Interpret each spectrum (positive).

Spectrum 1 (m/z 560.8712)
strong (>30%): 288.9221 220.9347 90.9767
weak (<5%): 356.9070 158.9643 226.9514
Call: Reads as inorganic or metal-containing ion. Elutes at 0.6 min.

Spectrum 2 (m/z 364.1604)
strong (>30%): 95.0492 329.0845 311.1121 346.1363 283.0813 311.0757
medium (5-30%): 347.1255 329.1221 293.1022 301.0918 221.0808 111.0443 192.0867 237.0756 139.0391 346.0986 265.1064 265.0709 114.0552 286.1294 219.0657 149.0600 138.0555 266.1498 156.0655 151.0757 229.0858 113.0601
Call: Ion formula probably C15H26NO9+. Elutes at 2.4 min.
Annotated peaks: 95.0492 = C6H7O+; 111.0443 = C6H7O2+; 113.0601 = C6H9O2+; 114.0552 = C5H8NO2+; 138.0555 = C7H8NO2+; 139.0391 = C7H7O3+; 149.0600 = C9H9O2+; 151.0757 = C9H11O2+; 156.0655 = C7H10NO3+; 192.0867 = C7H14NO5+; 219.0657 = C12H11O4+; 221.0808 = C12H13O4+; 229.0858 = C14H13O3+; 237.0756 = C12H13O5+; 265.0709 = C13H13O6+; 265.1064 = C14H17O5+; 283.0813 = C13H15O7+; 286.1294 = C13H20NO6+; 293.1022 = C15H17O6+; 301.0918 = C13H17O8+; 311.1121 = C15H19O7+

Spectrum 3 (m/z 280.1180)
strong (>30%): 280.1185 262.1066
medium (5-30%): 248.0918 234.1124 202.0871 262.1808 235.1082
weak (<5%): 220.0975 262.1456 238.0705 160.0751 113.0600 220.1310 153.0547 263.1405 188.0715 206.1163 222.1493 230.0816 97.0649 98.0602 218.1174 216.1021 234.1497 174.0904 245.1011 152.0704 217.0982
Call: The ion is C14H18NO5+. Elutes at 2.7 min.

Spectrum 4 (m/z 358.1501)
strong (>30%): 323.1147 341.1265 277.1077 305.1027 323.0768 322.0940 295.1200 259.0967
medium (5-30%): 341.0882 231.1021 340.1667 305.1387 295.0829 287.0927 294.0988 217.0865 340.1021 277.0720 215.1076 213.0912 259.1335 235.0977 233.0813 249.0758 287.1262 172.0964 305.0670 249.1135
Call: The ion is C16H24NO8+. A better scan would help confirm this. Elutes at 2.7 min.

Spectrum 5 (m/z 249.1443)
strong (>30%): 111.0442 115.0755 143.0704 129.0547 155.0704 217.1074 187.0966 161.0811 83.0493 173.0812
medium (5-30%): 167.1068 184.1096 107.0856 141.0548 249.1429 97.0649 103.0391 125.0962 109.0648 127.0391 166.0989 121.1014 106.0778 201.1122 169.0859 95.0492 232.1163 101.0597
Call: By mass alone: 173.0812 C8H13O4+, 167.1068 C10H15O2+, 161.0811 C7H13O4+, 155.0704 C8H11O3+, 143.0704 C7H11O3+, 141.0548 C7H9O3+, 129.0547 C6H9O3+, 127.0391 C6H7O3+, 125.0962 C8H13O+, 115.0755 C6H11O2+, 111.0442 C6H7O2+, 109.0648 C7H9O+, 107.0856 C8H11+, 103.0391 C4H7O3+, 101.0597 C5H9O2+, 97.0649 C6H9O+, 95.0492 C6H7O+, 83.0493 C5H7O+. Elutes at 4.9 min.

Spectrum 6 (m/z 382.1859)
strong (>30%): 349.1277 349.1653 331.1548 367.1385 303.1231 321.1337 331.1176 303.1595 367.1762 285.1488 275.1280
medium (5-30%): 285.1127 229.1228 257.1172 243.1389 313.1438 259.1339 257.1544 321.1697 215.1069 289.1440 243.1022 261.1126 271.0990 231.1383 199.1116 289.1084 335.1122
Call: Ion formula probably C19H28NO7+. Elutes at 5.2 min.
Annotated peaks: 199.1116 = C14H15O+; 215.1069 = C14H15O2+; 229.1228 = C15H17O2+; 231.1383 = C15H19O2+; 243.1389 = C16H19O2+; 257.1172 = C16H17O3+; 257.1544 = C17H21O2+; 259.1339 = C16H19O3+; 261.1126 = C15H17O4+; 275.1280 = C16H19O4+; 285.1127 = C17H17O4+; 285.1488 = C18H21O3+; 289.1440 = C17H21O4+; 303.1231 = C17H19O5+; 303.1595 = C18H23O4+; 321.1337 = C17H21O6+; 321.1697 = C18H25O5+

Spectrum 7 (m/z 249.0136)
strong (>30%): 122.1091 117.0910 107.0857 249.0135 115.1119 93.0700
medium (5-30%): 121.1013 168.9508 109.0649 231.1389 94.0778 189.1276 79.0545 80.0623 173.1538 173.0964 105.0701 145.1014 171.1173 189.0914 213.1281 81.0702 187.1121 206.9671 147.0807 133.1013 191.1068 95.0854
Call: No annotation. Elutes at 8.1 min.

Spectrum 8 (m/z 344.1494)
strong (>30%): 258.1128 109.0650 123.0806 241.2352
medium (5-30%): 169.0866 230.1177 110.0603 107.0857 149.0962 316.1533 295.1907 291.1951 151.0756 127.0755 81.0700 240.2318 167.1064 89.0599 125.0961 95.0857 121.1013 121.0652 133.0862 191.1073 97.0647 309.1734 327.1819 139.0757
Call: Ion formula probably C19H22NO5+. The call may need more than this one scan. Elutes at 8.6 min.
Annotated peaks: 81.0700 = C6H9+; 95.0857 = C7H11+; 97.0647 = C6H9O+; 107.0857 = C8H11+; 109.0650 = C7H9O+; 110.0603 = C6H8NO+; 121.0652 = C8H9O+; 121.1013 = C9H13+; 123.0806 = C8H11O+; 125.0961 = C8H13O+; 127.0755 = C7H11O2+; 139.0757 = C8H11O2+; 149.0962 = C10H13O+; 151.0756 = C9H11O2+; 167.1064 = C10H15O2+; 169.0866 = C9H13O3+; 191.1073 = C12H15O2+; 230.1177 = C14H16NO2+; 258.1128 = C15H16NO3+

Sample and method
Source given for the study: environmental samples
MS platform: Q Exactive
Sample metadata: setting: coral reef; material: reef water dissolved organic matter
Project: Moorea2021 Diel PearlJam Recharge
